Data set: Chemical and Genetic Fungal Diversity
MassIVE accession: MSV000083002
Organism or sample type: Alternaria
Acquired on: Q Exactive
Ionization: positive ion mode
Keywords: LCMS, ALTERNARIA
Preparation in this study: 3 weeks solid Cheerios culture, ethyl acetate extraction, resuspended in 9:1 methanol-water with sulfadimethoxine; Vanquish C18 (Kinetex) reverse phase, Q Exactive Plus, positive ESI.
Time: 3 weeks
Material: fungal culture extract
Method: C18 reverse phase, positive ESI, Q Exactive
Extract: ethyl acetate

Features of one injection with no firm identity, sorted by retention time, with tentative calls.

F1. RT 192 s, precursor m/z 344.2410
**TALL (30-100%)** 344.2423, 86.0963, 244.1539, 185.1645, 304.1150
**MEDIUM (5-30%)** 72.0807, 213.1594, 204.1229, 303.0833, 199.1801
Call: Best ion formula, uncertain: C18H34NO5+. This scan alone may not settle the call.
Fragment ions: m/z 72.0807 C4H10N+; m/z 86.0963 C5H12N+; m/z 204.1229 C9H18NO4+; m/z 244.1539 C12H22NO4+; m/z 344.2423 C18H34NO5+ precursor

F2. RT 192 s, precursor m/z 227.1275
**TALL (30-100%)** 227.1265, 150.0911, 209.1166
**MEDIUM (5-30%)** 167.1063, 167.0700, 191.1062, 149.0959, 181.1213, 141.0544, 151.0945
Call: C12H19O4+; most likely C12H18O4 as [M+H]+. No structure assigned.
Fragment ions: m/z 141.0544 C7H9O3+; m/z 149.0959 C10H13O+; m/z 167.0700 C9H11O3+; m/z 167.1063 C10H15O2+; m/z 181.1213 C11H17O2+; m/z 191.1062 C12H15O2+; m/z 209.1166 C12H17O3+; m/z 227.1265 C12H19O4+ precursor

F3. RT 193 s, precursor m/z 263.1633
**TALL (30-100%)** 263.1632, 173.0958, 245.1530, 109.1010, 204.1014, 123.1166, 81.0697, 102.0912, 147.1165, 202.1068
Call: Neutral losses: H2O to 245.1530. Low-mass fragments fit 147.1165 C11H15+, 123.1166 C9H15+, 109.1010 C8H13+, 102.0912 C5H12NO+, 81.0697 C6H9+.

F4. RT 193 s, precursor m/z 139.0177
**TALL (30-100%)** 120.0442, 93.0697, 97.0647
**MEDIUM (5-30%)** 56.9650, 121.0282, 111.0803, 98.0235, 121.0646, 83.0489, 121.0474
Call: Unassigned.

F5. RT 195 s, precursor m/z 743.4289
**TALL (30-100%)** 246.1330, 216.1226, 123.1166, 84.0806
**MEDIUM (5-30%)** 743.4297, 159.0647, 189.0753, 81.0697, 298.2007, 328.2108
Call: Low-mass fragments fit 123.1166 C9H15+, 84.0806 C5H10N+, 81.0697 C6H9+.

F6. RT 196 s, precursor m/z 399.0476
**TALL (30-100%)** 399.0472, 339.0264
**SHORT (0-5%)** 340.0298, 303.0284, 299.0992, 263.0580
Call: Best ion formula, uncertain: C15H18Cl2N2NaO5+. This ion alone may not settle the call.
Fragment ions: m/z 299.0992 C14H16N2NaO4+; m/z 303.0284 C12H13Cl2N2O3+; m/z 339.0264 C13H14Cl2N2NaO3+; m/z 399.0472 C15H18Cl2N2NaO5+ precursor

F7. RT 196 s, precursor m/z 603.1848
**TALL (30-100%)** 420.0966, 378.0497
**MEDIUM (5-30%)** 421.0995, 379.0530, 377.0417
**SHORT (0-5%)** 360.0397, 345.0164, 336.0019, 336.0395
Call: Best ion formula, uncertain: C28H34NaO13+. The selected precursor is its M+2 isotope peak.

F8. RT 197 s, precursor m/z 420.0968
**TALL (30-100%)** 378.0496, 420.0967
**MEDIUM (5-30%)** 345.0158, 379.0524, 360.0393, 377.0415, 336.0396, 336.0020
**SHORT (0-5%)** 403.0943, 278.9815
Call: Reads as iron adduct ion (FeC18H24N2O6+).

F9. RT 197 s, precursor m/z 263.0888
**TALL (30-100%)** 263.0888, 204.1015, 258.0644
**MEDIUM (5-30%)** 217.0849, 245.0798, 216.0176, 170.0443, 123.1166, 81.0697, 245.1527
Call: Ion formula C12H16NaO5+; adduct and structure open. This scan alone may not settle the call.

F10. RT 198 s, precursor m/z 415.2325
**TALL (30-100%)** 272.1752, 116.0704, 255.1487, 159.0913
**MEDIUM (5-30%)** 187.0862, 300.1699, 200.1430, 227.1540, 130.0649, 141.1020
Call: [M+H]+ of C22H30N4O4; probably Tentoxin, CC(C)CC1NC(=O)C(C)N(C)C(=O)CNC(=O)C(=Cc2ccccc2)N(C)C1=O or a near isomer. This scan alone may not settle the call.
Fragment ions: m/z 116.0704 C5H10NO2+; m/z 130.0649 C9H8N+; m/z 141.1020 C7H13N2O+; m/z 159.0913 C10H11N2+; m/z 187.0862 C11H11N2O+; m/z 200.1430 C14H18N+; m/z 227.1540 C15H19N2+; m/z 255.1487 C16H19N2O+; m/z 272.1752 C16H22N3O+; m/z 300.1699 C17H22N3O2+
Possible structures for C22H30N4O4 [M+H]+ (probability): Tentoxin, CC(C)CC1NC(=O)C(C)N(C)C(=O)CNC(=O)C(=Cc2ccccc2)N(C)C1=O: 0.71; CC(C)CC1NC(=O)C(=Cc2ccccc2)N(C)C(=O)CNC(=O)C(C)N(C)C1=O: 0.04; none of these: 0.25

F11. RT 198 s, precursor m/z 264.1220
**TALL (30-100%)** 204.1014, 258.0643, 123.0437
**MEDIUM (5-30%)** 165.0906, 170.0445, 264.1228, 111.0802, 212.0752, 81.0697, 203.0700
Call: C14H18NO4+; most likely C14H17NO4 as [M+H]+. No structure assigned.
Fragment ions: m/z 81.0697 C6H9+; m/z 111.0802 C7H11O+; m/z 123.0437 C7H7O2+; m/z 165.0906 C10H13O2+; m/z 170.0445 C7H8NO4+; m/z 203.0700 C12H11O3+; m/z 204.1014 C12H14NO2+; m/z 264.1228 C14H18NO4+ precursor

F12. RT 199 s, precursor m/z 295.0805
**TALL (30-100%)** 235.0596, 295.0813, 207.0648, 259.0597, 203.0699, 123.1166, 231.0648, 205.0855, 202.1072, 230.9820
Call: Neutral losses: 2 H2O to 259.0597, C2H4O2 to 235.0596, CH2O2 + H2O to 231.0648.

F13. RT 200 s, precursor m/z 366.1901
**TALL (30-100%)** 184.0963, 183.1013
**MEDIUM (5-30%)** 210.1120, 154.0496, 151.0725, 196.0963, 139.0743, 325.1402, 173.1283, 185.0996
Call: Best ion formula, uncertain: C19H28NO6+. This scan alone may not settle the call.
Fragment ions: m/z 139.0743 C8H11O2+; m/z 154.0496 C7H8NO3+; m/z 183.1013 C10H15O3+; m/z 184.0963 C9H14NO3+; m/z 196.0963 C10H14NO3+; m/z 210.1120 C11H16NO3+

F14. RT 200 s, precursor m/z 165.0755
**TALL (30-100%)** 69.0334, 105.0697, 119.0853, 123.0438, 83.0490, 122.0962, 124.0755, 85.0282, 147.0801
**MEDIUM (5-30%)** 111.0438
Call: C6H13O5+; most likely C6H12O5 as [M+H]+. No structure assigned.

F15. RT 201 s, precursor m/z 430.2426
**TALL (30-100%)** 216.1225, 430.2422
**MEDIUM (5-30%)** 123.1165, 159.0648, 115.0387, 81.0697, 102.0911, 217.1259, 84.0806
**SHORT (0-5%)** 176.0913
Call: [M+H]+ of C21H35NO8, probably COC(=O)CCC(=O)OCCN1C(C)(C)CC(OC(=O)CCC(=O)OC)CC1(C)C. Class: Carboxylic acids and derivatives.
Fragment ions: m/z 81.0697 C6H9+; m/z 84.0806 C5H10N+ tetrahydropyridinium (piperidine type); m/z 102.0911 C5H12NO+; m/z 115.0387 C5H7O3+ (*C(=O)CCC(=O)OC); m/z 123.1165 C9H15+; m/z 159.0648 C7H11O4+ (*CCOC(=O)CCC(=O)OC); m/z 176.0913 C7H14NO4+; m/z 216.1225 C10H18NO4+; m/z 430.2422 C21H36NO8+ precursor
Possible structures for C21H35NO8 [M+H]+ (probability): COC(=O)CCC(=O)OCCN1C(C)(C)CC(OC(=O)CCC(=O)OC)CC1(C)C: 0.78; none of these: 0.22
